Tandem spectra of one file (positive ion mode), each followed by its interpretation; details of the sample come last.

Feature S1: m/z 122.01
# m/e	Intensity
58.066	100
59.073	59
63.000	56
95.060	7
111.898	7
No formula scored well. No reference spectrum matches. RT 1194 s.

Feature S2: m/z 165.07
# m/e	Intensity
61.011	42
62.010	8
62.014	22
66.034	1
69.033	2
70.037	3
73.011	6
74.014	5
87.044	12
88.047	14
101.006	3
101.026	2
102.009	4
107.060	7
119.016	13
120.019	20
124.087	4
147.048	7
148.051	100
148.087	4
Small ions: 87.044 C4H7O2+. No formula scored well. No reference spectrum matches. RT 648 s.

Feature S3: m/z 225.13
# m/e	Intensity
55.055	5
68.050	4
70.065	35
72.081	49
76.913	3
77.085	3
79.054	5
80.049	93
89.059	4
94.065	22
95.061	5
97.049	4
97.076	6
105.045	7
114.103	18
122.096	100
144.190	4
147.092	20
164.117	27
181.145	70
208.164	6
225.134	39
Small ions: 97.076 C5H9N2+, 55.055 C4H7+. No formula scored well. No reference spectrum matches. RT 654 s.

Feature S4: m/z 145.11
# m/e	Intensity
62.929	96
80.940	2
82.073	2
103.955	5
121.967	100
Reads as inorganic or metal-containing ion. RT 1033 s.

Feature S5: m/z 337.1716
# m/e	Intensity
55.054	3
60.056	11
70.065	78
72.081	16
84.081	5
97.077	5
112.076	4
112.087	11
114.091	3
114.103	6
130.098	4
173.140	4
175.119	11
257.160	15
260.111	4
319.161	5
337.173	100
Small ions: 173.140 C7H17N4O+, 114.103 C5H12N3+, 112.087 C5H10N3+, 112.076 C6H10NO+, 97.077 C5H9N2+, 84.081 C5H10N+, 72.081 C4H10N+, 70.065 C4H8N+. No formula scored well. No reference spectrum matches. RT 834 s.

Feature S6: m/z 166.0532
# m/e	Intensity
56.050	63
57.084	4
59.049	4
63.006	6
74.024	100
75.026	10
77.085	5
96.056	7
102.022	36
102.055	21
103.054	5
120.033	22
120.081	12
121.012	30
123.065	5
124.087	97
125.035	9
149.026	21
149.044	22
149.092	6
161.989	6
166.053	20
Small ions: 102.055 C4H8NO2+, 74.024 C2H4NO2+, 56.050 C3H6N+. No formula scored well. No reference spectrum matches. RT 671 s.

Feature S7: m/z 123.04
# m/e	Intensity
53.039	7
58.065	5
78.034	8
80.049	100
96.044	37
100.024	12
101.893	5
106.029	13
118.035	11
Small ions: 53.039 C4H5+. No formula scored well. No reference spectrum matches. RT 1162 s.

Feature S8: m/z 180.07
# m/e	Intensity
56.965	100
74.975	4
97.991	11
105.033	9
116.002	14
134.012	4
Reads as calcium adduct ion (CaC8H14NO+). RT 1024 s.

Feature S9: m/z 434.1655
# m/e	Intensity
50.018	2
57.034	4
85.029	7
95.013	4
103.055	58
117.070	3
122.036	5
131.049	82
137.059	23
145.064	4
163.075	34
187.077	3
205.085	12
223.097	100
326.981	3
Small ions: 103.055 C8H7+, 85.029 C4H5O2+. No formula scored well. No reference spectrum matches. RT 703 s.

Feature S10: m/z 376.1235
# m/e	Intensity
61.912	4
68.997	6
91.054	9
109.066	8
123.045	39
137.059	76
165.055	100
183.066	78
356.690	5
Small ions: 123.045 C7H7O2+, 91.054 C7H7+. No formula scored well. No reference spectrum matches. RT 867 s.

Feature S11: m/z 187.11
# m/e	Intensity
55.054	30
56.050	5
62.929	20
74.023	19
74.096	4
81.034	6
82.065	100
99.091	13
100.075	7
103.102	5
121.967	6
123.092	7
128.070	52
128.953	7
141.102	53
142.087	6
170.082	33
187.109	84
Small ions: 142.087 C7H12NO2+, 81.034 C5H5O+, 55.054 C4H7+. No formula scored well. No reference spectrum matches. RT 692 s.

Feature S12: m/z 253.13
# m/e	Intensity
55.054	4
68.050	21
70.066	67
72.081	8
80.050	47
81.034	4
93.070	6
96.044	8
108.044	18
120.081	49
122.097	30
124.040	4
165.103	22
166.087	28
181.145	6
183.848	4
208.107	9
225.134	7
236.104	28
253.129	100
Small ions: 166.087 C9H12NO2+, 124.040 C6H6NO2+, 122.097 C8H12N+, 120.081 C8H10N+, 108.044 C6H6NO+, 96.044 C5H6NO+, 93.070 C7H9+, 81.034 C5H5O+, 80.050 C5H6N+, 72.081 C4H10N+, 70.066 C4H8N+, 68.050 C4H6N+, 55.054 C4H7+. No formula scored well. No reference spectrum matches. RT 640 s.

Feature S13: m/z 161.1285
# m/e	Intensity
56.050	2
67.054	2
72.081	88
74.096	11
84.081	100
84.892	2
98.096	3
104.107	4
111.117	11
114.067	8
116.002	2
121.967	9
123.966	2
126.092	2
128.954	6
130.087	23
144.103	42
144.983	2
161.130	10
Small ions: 130.087 C6H12NO2+, 84.081 C5H10N+, 74.096 C4H12N+, 72.081 C4H10N+. No formula scored well. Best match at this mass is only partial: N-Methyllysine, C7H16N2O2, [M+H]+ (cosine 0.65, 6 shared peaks). RT 1051 s.

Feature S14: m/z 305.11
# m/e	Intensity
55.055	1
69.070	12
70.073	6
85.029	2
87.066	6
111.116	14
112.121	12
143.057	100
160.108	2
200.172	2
Small ions: 111.116 C8H15+, 69.070 C5H9+. No formula scored well. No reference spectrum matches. RT 741 s.

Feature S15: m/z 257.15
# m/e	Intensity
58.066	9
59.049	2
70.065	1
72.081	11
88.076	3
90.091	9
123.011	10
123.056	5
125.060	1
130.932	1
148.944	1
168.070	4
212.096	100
Small ions: 90.091 C4H12NO+, 72.081 C4H10N+, 58.066 C3H8N+. No formula scored well. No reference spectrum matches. RT 1176 s.

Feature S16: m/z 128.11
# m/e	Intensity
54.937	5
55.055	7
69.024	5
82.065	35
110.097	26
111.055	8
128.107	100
No formula scored well. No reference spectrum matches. RT 1263 s.

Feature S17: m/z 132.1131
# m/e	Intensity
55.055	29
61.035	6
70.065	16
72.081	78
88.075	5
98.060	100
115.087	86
Small ions: 115.087 C5H11N2O+, 88.075 C4H10NO+, 72.081 C4H10N+, 70.065 C4H8N+, 55.055 C4H7+. No formula scored well. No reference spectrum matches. RT 1216 s.

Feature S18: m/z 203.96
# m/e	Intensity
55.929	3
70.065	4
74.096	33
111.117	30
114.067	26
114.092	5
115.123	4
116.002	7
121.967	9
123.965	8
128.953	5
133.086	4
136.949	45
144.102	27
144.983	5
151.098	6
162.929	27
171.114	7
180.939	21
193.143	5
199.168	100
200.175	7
No formula scored well. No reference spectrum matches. RT 1091 s.

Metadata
Organism: Homo sapiens
Instrument: Q Exactive
Preparation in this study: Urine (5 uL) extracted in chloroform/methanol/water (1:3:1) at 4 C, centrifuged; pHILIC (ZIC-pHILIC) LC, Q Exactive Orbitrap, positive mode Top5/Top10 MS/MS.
Smoking: NonSmoker
Extract: chloroform/methanol/water (1:3:1)
Material: urine
Method: pHILIC, Q Exactive, positive mode MS/MS
Clinical group: resistant hypertension patients
Project: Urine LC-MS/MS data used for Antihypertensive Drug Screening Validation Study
Tags: urine, drug screening, metabolomics, antihypertensives, human, metabolism
